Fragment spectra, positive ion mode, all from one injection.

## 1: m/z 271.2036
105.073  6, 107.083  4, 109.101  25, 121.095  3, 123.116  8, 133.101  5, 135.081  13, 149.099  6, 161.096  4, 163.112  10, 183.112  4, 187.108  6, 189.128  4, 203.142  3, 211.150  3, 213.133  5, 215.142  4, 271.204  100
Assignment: Ion formula probably C19H27O+. A better scan would help confirm this. (p = 0.84). Eluted at 6.7 min.
Assigned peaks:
  109.101 = C8H13+ (loss of C11H14O)
  123.116 = C9H15+ (loss of C10H12O)
  133.101 = C10H13+ (loss of C9H14O)
  135.081 = C9H11O+ (loss of C10H16)
  161.096 = C11H13O+ (loss of C8H14)
  163.112 = C11H15O+ (loss of C8H12)
  189.128 = C13H17O+ (loss of C6H10)
  203.142 = C14H19O+ (loss of C5H8)
  211.150 = C16H19+ (loss of C3H8O)
  215.142 = C15H19O+ (loss of C4H8)
  271.204 = precursor
Candidates, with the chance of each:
  Dehydroepiandrosterone, CC12CCC3C(CC=C4CC(O)CCC43C)C1CCC2=O as [M+H-H2O]+ (0.27)
  CC12CCC3C(=CC=C4CCCCC43C)C1CCC2=O as [M+H]+ (0.08)
  C=C1C(O)CCC2(C)c3ccc(C(C)C)cc3CCC12 as [M+H]+ (0.06)
  CC(C)c1ccc2c(c1)C(O)CC1C(C)(O)CCCC21C as [M+H-H2O]+ (0.04)
  not listed (0.55)

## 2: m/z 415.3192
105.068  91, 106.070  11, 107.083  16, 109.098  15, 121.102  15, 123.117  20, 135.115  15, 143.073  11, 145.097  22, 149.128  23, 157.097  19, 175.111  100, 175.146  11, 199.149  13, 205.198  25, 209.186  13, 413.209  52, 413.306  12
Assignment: Ion formula probably C27H43O3+. (p = 0.80). Eluted at 7.9 min.
Assigned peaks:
  105.068 = C8H9+
  121.102 = C9H13+
  123.117 = C9H15+
  135.115 = C10H15+
  175.111 = C12H15O+
  175.146 = C13H19+
  199.149 = C15H19+
Candidates, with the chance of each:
  3beta-hydroxycholest-5-en-7-one-26-al, CC(C=O)CCCC(C)C1CCC2C3C(=O)C=C4CC(O)CCC4(C)C3CCC12C as [M+H]+ (0.40)
  trihydroxycholestanoic acid, CC(CCCC(C)C1CCC2C3C(O)CC4CC(O)CCC4(C)C3CC(O)C12C)C(=O)O as [M+H-2H2O]+ (0.07)
  C=C(C)C(O)CCC(C)C1CCC2C3C(=O)C=C4CC(O)CCC4(C)C3CCC12C as [M+H]+ (0.05)
  not listed (0.48)

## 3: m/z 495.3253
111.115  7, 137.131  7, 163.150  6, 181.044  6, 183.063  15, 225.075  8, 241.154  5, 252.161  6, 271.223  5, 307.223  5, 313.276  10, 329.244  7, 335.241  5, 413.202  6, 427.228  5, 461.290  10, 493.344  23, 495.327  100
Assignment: Low-mass fragments fit 163.150 C12H19+, 111.115 C8H15+. Formula: undetermined. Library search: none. Eluted at 7.8 min.

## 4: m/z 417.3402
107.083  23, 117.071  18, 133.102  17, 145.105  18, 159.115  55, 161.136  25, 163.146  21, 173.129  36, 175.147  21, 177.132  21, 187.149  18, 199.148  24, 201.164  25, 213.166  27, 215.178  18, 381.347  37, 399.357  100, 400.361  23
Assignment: Ion formula C27H45O3+; adduct and structure open. A better scan would help confirm this. Much of the strong signal is not assigned to this ion. Eluted at 7.4 min.

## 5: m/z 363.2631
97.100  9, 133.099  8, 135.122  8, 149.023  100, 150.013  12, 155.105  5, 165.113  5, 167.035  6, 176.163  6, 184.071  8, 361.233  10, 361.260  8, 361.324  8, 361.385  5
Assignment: Low-mass fragments fit 97.100 C7H13+. Tentative formulas, best first: C21H35N2O3+ 0.25. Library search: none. Eluted at 7.8 min.

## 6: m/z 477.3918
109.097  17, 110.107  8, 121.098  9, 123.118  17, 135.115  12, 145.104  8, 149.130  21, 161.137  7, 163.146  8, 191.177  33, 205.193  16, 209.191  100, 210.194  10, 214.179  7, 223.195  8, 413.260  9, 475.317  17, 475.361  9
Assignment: Ion formula probably C30H53O4+. (p = 0.76). Eluted at 8.2 min.
Assigned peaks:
  123.118 = C9H15+
  135.115 = C10H15+
  191.177 = C14H23+
  205.193 = C15H25+
  209.191 = C14H25O+

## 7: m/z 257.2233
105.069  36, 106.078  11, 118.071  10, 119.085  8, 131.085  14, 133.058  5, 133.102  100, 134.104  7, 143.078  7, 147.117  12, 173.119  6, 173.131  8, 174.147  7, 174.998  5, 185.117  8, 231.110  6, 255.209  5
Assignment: Ion formula probably C19H29+. A better scan would help confirm this. (p = 0.81). Eluted at 6.8 min.
Assigned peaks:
  105.069 = C8H9+ (loss of C11H20)
  119.085 = C9H11+ (loss of C10H18)
  131.085 = C10H11+ (loss of C9H18)
  133.102 = C10H13+ (loss of C9H16)
  147.117 = C11H15+ (loss of C8H14)
  173.131 = C13H17+ (loss of C6H12)

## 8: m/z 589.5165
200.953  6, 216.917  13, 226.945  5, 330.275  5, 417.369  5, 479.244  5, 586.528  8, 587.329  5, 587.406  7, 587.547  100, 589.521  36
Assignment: Likely inorganic or metal-containing ion. (p = 0.80). Eluted at 10.6 min.

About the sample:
Source given for the study: animalia
Acquired on: maXis
Preparation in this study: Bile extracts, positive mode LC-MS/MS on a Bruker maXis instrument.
Method: positive mode LC-MS/MS, maXis
Material: bile
Study: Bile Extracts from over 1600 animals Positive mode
